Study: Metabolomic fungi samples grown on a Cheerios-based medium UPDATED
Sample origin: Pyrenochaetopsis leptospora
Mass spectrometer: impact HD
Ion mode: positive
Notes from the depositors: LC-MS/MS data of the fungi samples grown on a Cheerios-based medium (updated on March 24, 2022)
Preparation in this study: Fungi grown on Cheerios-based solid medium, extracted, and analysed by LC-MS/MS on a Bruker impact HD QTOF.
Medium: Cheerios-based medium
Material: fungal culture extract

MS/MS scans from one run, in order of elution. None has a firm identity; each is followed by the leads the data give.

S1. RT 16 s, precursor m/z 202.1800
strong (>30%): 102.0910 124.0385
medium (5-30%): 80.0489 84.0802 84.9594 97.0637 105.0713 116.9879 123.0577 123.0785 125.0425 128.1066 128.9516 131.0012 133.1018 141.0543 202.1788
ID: Ion formula C11H24NO2+; adduct and structure open. A better scan would help confirm this. Some main peaks are unassigned, so the spectrum may be mixed.

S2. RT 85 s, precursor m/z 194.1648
strong (>30%): 111.0909 [C6H11N2+ loss of C5H9N] 125.1070 [C7H13N2+ loss of C4H7N] 126.1139
medium (5-30%): 80.0495 [C5H6N+ loss of C6H14N2] 108.0447 108.0797 [C7H10N+ loss of C4H10N2] 110.0599 112.0934 127.1193 136.0403 194.1664 [C11H20N3+ precursor]
weak (<5%): 93.0717 94.0653 [C6H8N+ loss of C5H12N2] 131.0858 186.9365
ID: Best ion formula, uncertain: C11H20N3+. The call may need more than this one scan.

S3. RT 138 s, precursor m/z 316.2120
strong (>30%): 102.0912 [C5H12NO+] 123.1163 [C9H15+ loss of C7H15NO5]
medium (5-30%): 81.0691 [C6H9+] 84.0807 [C5H10N+] 105.0347 115.0387 [C5H7O3+] 124.1211 128.1078 [C7H14NO+ loss of C9H16O4] 149.0599 [C9H9O2+ loss of C7H21NO3] 316.2155
weak (<5%): 103.0948
ID: Likely formula C16H29NO5 ([M+H]+, ion C16H30NO5+). Likely class: Fatty Acyls.
Candidates for C16H29NO5 [M+H]+, with the chance of each: COC(=O)CCC(=O)OCCN1C(C)(C)CC(O)CC1(C)C, p=0.11; CC1(C)CC(OC(=O)CCCC(=O)O)CC(C)(C)N1CCO (in silico), p=0.03; COC(=O)CCC(=O)OC1CC(C)(C)N(CCO)C(C)(C)C1 (in silico), p=0.03; none of these, p=0.83

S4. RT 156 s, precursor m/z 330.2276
strong (>30%): 102.0910 [C5H12NO+]
medium (5-30%): 81.0694 [C6H9+] 103.0956 116.1064 [C6H14NO+] 123.1169 [C9H15+] 128.1060 [C7H14NO+] 129.0552 [C6H9O3+] 149.0600 [C9H9O2+ loss of C8H23NO3] 330.2301 [C17H32NO5+ precursor]
weak (<5%): 105.0310 123.0816 169.0836
ID: Likely formula C17H31NO5 ([M+H]+, ion C17H32NO5+).
Candidates for C17H31NO5 [M+H]+, with the chance of each: CCOC(=O)CCC(=O)OC1CC(C)(C)N(CCO)C(C)(C)C1 (in silico), p=0.20; CCOC(=O)CCC(=O)OC(C)N1C(C)(C)CC(O)CC1(C)C, p=0.03; none of these, p=0.77

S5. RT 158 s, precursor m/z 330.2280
strong (>30%): 102.0908 [C5H12NO+] 116.1065 [C6H14NO+] 123.1165 [C9H15+] 330.2281 [C17H32NO5+ precursor]
medium (5-30%): 81.0689 [C6H9+] 84.0817 101.0263 103.0951 105.0336 [C7H5O+] 123.0793 128.1051 149.0603 [C9H9O2+ loss of C8H23NO3]
weak (<5%): 95.0839 124.1204 147.0644 [C6H11O4+ loss of C11H21NO]
ID: Likely formula C17H31NO5 ([M+H]+, ion C17H32NO5+).
Candidates for C17H31NO5 [M+H]+, with the chance of each: CCOC(=O)CCC(=O)OC1CC(C)(C)N(CCO)C(C)(C)C1 (in silico), p=0.19; none of these, p=0.81

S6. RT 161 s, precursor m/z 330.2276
strong (>30%): 102.0912 [C5H12NO+] 123.1168 [C9H15+]
medium (5-30%): 81.0703 [C6H9+] 84.0816 [C5H10N+] 101.0230 [C4H5O3+] 103.0937 128.1068 [C7H14NO+] 129.0538 [C6H9O3+] 330.2277 [C17H32NO5+ precursor]
weak (<5%): 149.0594 [C9H9O2+ loss of C8H23NO3]
ID: Likely formula C17H31NO5 ([M+H]+, ion C17H32NO5+).
Candidates for C17H31NO5 [M+H]+, with the chance of each: CCOC(=O)CCC(=O)OC1CC(C)(C)N(CCO)C(C)(C)C1 (in silico), p=0.20; CCOC(=O)CCC(=O)OC(C)N1C(C)(C)CC(O)CC1(C)C, p=0.03; none of these, p=0.77

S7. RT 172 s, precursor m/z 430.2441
strong (>30%): 123.1164 [C9H15+] 159.0645 [C7H11O4+] 216.1238 [C10H18NO4+]
medium (5-30%): 84.0816 [C5H10N+] 99.0429 102.0916 [C5H12NO+] 115.0400 160.0707 173.0797 [C8H13O4+] 176.0928 217.1261 225.1056 230.1396 242.1396 430.2440 [C21H36NO8+ precursor]
weak (<5%): 283.0647
ID: Likely formula C21H35NO8 ([M+H]+, ion C21H36NO8+). A better scan would help confirm this.
Candidates for C21H35NO8 [M+H]+, with the chance of each: COC(=O)CCC(=O)OCCN1C(C)(C)CC(OC(=O)CCC(=O)OC)CC1(C)C, p=0.35; none of these, p=0.65

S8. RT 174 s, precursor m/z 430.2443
strong (>30%): 216.1234 [C10H18NO4+]
medium (5-30%): 102.0907 [C5H12NO+] 115.0383 [C5H7O3+ from *C(=O)CCC(=O)OC] 123.1166 [C9H15+] 159.0657 [C7H11O4+ from *CCOC(=O)CCC(=O)OC] 173.0811 [C8H13O4+] 217.1273 230.1382 [C11H20NO4+] 430.2426 [C21H36NO8+ precursor]
weak (<5%): 81.0698 [C6H9+] 99.0455 242.1390 [C12H20NO4+ loss of C9H16O4]
ID: Likely COC(=O)CCC(=O)OCCN1C(C)(C)CC(OC(=O)CCC(=O)OC)CC1(C)C (C21H35NO8, [M+H]+).
Candidates for C21H35NO8 [M+H]+, with the chance of each: COC(=O)CCC(=O)OCCN1C(C)(C)CC(OC(=O)CCC(=O)OC)CC1(C)C, p=0.77; none of these, p=0.23

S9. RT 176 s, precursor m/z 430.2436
strong (>30%): 159.0648 [C7H11O4+ from *CCOC(=O)CCC(=O)OC] 216.1232 [C10H18NO4+]
medium (5-30%): 102.0909 [C5H12NO+] 115.0388 [C5H7O3+ from *C(=O)CCC(=O)OC] 123.1162 [C9H15+] 217.1268 242.1372 430.2446 [C21H36NO8+ precursor]
weak (<5%): 176.0903
ID: Likely COC(=O)CCC(=O)OCCN1C(C)(C)CC(OC(=O)CCC(=O)OC)CC1(C)C (C21H35NO8, [M+H]+).
Candidates for C21H35NO8 [M+H]+, with the chance of each: COC(=O)CCC(=O)OCCN1C(C)(C)CC(OC(=O)CCC(=O)OC)CC1(C)C, p=0.78; none of these, p=0.22

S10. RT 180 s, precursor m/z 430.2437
strong (>30%): 216.1230 [C10H18NO4+]
medium (5-30%): 115.0380 [C5H7O3+] 123.0820 123.1163 [C9H15+] 133.0992 151.0483 159.0648 [C7H11O4+] 175.1089 202.1033 210.0853 217.1232 227.1389 242.1401 269.1413 430.2484
weak (<5%): 107.0922 209.0763 263.1072 271.1146
ID: Likely formula C21H35NO8 ([M+H]+, ion C21H36NO8+). A better scan would help confirm this.
Candidates for C21H35NO8 [M+H]+, with the chance of each: CCOC(=O)CCC(=O)OCCN1C(C)(C)CC(OC(=O)CCC(=O)O)CC1(C)C (in silico), p=0.17; none of these, p=0.83

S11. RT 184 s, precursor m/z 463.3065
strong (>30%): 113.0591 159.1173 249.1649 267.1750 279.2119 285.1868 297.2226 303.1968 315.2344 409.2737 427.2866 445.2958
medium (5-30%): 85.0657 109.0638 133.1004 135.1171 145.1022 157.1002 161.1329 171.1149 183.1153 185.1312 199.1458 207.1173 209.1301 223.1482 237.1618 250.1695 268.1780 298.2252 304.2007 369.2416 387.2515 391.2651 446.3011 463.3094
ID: Ion formula C27H43O6+; adduct and structure open. A better scan would help confirm this.

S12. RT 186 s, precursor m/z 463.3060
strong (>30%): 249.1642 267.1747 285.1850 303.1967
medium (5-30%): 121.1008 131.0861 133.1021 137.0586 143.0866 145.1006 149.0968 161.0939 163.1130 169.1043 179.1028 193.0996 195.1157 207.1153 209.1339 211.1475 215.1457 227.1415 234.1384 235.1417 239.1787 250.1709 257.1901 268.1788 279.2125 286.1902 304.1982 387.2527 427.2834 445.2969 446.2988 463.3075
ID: Ion formula C27H43O6+; adduct and structure open. A better scan would help confirm this.

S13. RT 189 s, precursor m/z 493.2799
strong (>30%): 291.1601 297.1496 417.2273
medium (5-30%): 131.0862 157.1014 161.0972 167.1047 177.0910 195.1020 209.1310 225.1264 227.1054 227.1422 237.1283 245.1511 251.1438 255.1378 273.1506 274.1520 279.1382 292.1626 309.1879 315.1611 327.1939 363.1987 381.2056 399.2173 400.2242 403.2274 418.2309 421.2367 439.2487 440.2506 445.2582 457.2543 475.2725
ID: Best ion formula, uncertain: C27H41O8+.

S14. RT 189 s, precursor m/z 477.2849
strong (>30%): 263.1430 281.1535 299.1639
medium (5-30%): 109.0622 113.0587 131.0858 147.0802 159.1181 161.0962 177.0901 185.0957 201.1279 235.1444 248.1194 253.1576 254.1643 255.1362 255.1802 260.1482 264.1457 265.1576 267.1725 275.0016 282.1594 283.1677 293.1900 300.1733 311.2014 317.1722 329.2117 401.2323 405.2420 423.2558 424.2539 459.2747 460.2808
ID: Ion formula C27H41O7+; adduct and structure open.

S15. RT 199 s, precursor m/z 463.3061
strong (>30%): 113.0582 157.1016 [C12H13+] 159.1164 [C12H15+] 249.1647 267.1750 279.2113 285.1855 [C19H25O2+ loss of C8H18O4] 297.2198 [C21H29O+ loss of C6H14O5] 303.1956 [C19H27O3+ loss of C8H16O3] 409.2755 443.2770 445.2938 [C27H41O5+ loss of H2O]
medium (5-30%): 85.0643 [C5H9O+] 95.0476 119.0844 [C9H11+] 123.0798 133.0991 135.0804 [C9H11O+] 171.1174 [C13H15+] 185.1326 [C14H17+] 195.1166 [C15H15+] 197.1338 223.1461 225.1284 227.1442 286.1884 295.2043 296.2102 304.1996 313.2184 351.2327 [C24H31O2+ loss of C3H12O4] 387.2519 [C24H35O4+ loss of C3H8O2] 427.2879 433.1783 446.3003 [C27H42O5+•] 463.3075 [C27H43O6+ precursor]
ID: Likely formula C27H42O6 ([M+H]+, ion C27H43O6+).

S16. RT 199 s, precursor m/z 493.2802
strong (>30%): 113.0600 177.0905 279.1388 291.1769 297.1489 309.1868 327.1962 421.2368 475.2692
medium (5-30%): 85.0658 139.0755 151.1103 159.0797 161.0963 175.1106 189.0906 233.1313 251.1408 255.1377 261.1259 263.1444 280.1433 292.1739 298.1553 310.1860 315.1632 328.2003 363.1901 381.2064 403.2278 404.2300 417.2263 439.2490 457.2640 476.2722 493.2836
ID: Best ion formula, uncertain: C27H41O8+.
